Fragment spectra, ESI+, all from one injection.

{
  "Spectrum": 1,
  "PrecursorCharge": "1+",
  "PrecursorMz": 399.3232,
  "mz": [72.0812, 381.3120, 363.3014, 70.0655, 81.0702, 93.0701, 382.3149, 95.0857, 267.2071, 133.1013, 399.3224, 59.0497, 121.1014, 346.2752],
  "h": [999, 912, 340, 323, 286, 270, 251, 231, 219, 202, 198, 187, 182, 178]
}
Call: Likely formula C22H42N2O4 ([M+H]+, ion C22H43N2O4+). Estimated probability 0.88. Eluted at 202 s.
Fragment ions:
  59.0497 C3H7O+
  70.0655 C4H8N+
  72.0812 C4H10N+
  81.0702 C6H9+
  93.0701 C7H9+
  95.0857 C7H11+
  133.1013 C10H13+
  267.2071 C15H27N2O2+
  346.2752 C22H36NO2+ (2 H2O + NH3 lost)
  363.3014 C22H39N2O2+ (2 H2O lost)
  381.3120 C22H41N2O3+ (H2O lost)
  399.3224 precursor

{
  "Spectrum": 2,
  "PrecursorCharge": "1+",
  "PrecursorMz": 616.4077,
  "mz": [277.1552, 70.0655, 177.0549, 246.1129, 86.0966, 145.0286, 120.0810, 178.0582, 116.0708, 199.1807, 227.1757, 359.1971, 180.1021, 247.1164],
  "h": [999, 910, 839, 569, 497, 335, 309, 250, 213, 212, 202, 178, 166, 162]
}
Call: Fragments with one fitting formula: 120.0810 C8H10N+, 116.0708 C5H10NO2+, 86.0966 C5H12N+, 70.0655 C4H8N+. Possible markers: 120.0810 (phenylalanine immonium), 86.0966 (leucine or isoleucine immonium), 70.0655 (proline immonium). Eluted at 223 s.

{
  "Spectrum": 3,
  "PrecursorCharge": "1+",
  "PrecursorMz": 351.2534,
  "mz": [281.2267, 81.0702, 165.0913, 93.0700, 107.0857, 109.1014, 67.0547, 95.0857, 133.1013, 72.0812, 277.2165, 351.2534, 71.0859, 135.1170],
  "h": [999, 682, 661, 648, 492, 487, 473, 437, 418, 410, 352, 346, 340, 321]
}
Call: Composition C21H35O4+; not identified further. Estimated probability 1.00. Eluted at 251 s.
Fragment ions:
  67.0547 C5H7+
  71.0859 C5H11+
  81.0702 C6H9+
  93.0700 C7H9+
  95.0857 C7H11+
  107.0857 C8H11+
  109.1014 C8H13+
  133.1013 C10H13+
  135.1170 C10H15+
  165.0913 C10H13O2+
  277.2165 C18H29O2+ (C3H6O2 lost)
  351.2534 precursor

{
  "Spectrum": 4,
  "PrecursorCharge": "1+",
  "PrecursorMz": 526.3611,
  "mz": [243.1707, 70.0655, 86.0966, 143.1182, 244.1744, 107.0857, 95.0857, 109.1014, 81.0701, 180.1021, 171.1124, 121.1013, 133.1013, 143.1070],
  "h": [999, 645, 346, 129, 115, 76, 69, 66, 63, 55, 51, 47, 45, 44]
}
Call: Fragments with one fitting formula: 143.1182 C7H15N2O+, 109.1014 C8H13+, 107.0857 C8H11+, 95.0857 C7H11+, 86.0966 C5H12N+, 81.0701 C6H9+, 70.0655 C4H8N+. Possible markers: 86.0966 (leucine or isoleucine immonium), 70.0655 (proline immonium). Formula candidates: C26H48N5O6+ (score 0.08, explains 88%). Eluted at 203 s.

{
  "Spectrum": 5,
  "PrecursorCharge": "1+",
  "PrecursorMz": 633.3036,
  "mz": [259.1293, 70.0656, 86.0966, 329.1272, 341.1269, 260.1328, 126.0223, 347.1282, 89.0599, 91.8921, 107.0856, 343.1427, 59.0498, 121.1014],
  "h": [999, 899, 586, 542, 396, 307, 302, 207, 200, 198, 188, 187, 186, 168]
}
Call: Fragments with one fitting formula: 107.0856 C8H11+, 89.0599 C4H9O2+, 86.0966 C5H12N+, 70.0656 C4H8N+. Possible markers: 89.0599 (polyethylene glycol unit), 86.0966 (leucine or isoleucine immonium), 70.0656 (proline immonium). Formula candidates: C27H50N2NaO11S+ (score 0.15, explains 92%). Eluted at 260 s.

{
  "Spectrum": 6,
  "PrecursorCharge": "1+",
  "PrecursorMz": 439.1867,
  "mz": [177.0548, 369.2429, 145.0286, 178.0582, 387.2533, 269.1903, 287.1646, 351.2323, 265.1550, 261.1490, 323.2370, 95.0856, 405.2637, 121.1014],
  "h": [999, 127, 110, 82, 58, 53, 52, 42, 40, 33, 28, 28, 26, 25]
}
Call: Likely formula C24H26N2O6 ([M+H]+, ion C24H27N2O6+). Estimated probability 0.83. Eluted at 200 s.
Fragment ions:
  145.0286 C9H5O2+
  177.0548 C10H9O3+
  287.1646 C18H23O3+

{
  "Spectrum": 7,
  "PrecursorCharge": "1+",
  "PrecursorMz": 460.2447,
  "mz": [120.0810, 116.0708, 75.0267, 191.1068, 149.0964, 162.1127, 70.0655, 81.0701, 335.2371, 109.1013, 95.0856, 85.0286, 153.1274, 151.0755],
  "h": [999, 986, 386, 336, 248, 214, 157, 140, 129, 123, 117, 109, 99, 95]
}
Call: Likely formula C24H33N3O6 ([M+H]+, ion C24H34N3O6+). Class: Carboxylic acids and derivatives. A better scan would help confirm this. Estimated probability 0.90. Eluted at 239 s.
Fragment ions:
  70.0655 C4H8N+
  81.0701 C6H9+
  85.0286 C4H5O2+
  95.0856 C7H11+
  109.1013 C8H13+
  116.0708 C5H10NO2+
  120.0810 C8H10N+
  149.0964 C10H13O+
  151.0755 C9H11O2+
  153.1274 C10H17O+
  162.1127 C7H16NO3+
  191.1068 C12H15O2+
  335.2371 C22H29N3+•

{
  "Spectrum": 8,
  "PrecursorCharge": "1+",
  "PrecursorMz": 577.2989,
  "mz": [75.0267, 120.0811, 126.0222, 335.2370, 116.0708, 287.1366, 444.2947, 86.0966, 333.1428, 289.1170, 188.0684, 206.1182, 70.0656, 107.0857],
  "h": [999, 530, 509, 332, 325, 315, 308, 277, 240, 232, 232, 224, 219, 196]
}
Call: Fragments with one fitting formula: 120.0811 C8H10N+, 116.0708 C5H10NO2+, 107.0857 C8H11+, 86.0966 C5H12N+, 70.0656 C4H8N+. Possible markers: 120.0811 (phenylalanine immonium), 86.0966 (leucine or isoleucine immonium), 70.0656 (proline immonium). Eluted at 222 s.

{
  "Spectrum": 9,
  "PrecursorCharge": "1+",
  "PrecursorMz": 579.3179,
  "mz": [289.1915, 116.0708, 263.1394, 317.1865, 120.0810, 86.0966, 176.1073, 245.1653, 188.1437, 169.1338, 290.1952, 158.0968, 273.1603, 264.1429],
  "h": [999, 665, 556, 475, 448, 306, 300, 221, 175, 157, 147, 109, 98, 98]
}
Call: Likely formula C32H42N4O6 ([M+H]+, ion C32H43N4O6+). Estimated probability 0.81. Eluted at 249 s.
Fragment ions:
  86.0966 C5H12N+
  116.0708 C5H10NO2+
  120.0810 C8H10N+
  158.0968 C11H12N+
  169.1338 C9H17N2O+
  176.1073 C11H14NO+
  188.1437 C13H18N+
  245.1653 C15H21N2O+
  263.1394 C14H19N2O3+
  273.1603 C16H21N2O2+
  289.1915 C17H25N2O2+
  317.1865 C18H25N2O3+

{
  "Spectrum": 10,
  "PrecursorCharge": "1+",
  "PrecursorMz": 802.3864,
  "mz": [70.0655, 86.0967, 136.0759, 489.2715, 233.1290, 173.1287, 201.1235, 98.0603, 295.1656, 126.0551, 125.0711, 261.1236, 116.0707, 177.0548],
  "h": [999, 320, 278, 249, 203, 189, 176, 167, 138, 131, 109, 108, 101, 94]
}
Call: Fragments with one fitting formula: 173.1287 C8H17N2O2+, 136.0759 C8H10NO+, 126.0551 C6H8NO2+, 125.0711 C6H9N2O+, 116.0707 C5H10NO2+, 98.0603 C5H8NO+, 86.0967 C5H12N+, 70.0655 C4H8N+. Possible markers: 136.0759 (tyrosine immonium), 86.0967 (leucine or isoleucine immonium), 70.0655 (proline immonium). Eluted at 194 s.

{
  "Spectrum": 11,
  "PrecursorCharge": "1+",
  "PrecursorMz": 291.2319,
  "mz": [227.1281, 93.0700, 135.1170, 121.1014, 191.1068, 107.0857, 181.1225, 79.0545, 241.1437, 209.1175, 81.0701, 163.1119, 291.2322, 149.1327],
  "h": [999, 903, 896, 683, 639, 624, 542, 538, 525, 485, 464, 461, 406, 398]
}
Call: Composition C19H31O2+; not identified further. Class: Fatty Acyls. Estimated probability 1.00. Eluted at 262 s.
Fragment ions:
  79.0545 C6H7+
  81.0701 C6H9+
  93.0700 C7H9+
  107.0857 C8H11+
  135.1170 C10H15+
  149.1327 C11H17+
  163.1119 C11H15O+
  181.1225 C11H17O2+
  191.1068 C12H15O2+
  291.2322 precursor

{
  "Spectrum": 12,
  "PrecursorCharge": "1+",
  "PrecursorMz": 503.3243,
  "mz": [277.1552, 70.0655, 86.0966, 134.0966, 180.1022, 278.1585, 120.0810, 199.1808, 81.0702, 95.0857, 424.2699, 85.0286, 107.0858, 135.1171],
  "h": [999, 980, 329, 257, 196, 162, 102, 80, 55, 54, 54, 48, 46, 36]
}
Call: Fragments with one fitting formula: 134.0966 C9H12N+, 120.0810 C8H10N+, 95.0857 C7H11+, 86.0966 C5H12N+, 81.0702 C6H9+, 70.0655 C4H8N+. Possible markers: 86.0966 (leucine or isoleucine immonium), 70.0655 (proline immonium). Eluted at 205 s.

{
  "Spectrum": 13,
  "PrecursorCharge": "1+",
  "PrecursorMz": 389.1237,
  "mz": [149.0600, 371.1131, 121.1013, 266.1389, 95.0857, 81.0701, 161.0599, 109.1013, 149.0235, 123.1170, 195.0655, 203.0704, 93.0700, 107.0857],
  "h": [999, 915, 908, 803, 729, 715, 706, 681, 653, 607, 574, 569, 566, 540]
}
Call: Composition C20H21O8+; not identified further. A better scan would help confirm this. Estimated probability 0.95. Eluted at 198 s.
Fragment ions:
  81.0701 C6H9+
  93.0700 C7H9+
  95.0857 C7H11+
  107.0857 C8H11+
  109.1013 C8H13+
  123.1170 C9H15+
  149.0235 C8H5O3+
  149.0600 C9H9O2+
  161.0599 C10H9O2+
  195.0655 C10H11O4+
  203.0704 C12H11O3+
  371.1131 C20H19O7+ (H2O lost)

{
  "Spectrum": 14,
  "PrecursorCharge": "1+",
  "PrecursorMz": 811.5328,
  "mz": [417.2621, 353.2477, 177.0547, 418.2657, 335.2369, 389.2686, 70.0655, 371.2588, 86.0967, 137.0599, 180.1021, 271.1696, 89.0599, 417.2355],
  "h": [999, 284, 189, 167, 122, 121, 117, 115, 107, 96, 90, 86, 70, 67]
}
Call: Fragments with one fitting formula: 137.0599 C8H9O2+, 89.0599 C4H9O2+, 86.0967 C5H12N+, 70.0655 C4H8N+. Eluted at 230 s.

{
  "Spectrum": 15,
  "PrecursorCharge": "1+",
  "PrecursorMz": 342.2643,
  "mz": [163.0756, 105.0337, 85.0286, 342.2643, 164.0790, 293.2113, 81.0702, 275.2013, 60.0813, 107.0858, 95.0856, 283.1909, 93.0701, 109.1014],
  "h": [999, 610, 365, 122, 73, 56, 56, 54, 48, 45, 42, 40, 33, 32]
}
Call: Composition C19H36NO4+; not identified further. Class: Fatty Acyls. A better scan would help confirm this. Estimated probability 0.98. Eluted at 250 s.
Fragment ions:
  60.0813 C3H10N+
  81.0702 C6H9+
  85.0286 C4H5O2+
  95.0856 C7H11+
  105.0337 C7H5O+
  107.0858 C8H11+
  163.0756 C10H11O2+
  275.2013 C18H27O2+ (CH9NO2 lost)
  283.1909 C16H27O4+ (C3H9N lost)
  293.2113 C18H29O3+ (CH7NO lost)
  342.2643 precursor

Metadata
Organism or sample type: Mus musculus
MS platform: Q Exactive
Preparation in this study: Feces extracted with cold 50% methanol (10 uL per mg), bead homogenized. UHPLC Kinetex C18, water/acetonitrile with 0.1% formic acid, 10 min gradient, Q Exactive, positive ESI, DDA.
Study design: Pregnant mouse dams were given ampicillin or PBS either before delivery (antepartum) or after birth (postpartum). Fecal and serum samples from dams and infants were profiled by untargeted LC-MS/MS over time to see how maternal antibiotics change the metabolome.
Material: feces
Method: C18 positive mode DDA Q Exactive
Project: Maternal Infant Mouse Antibiotics
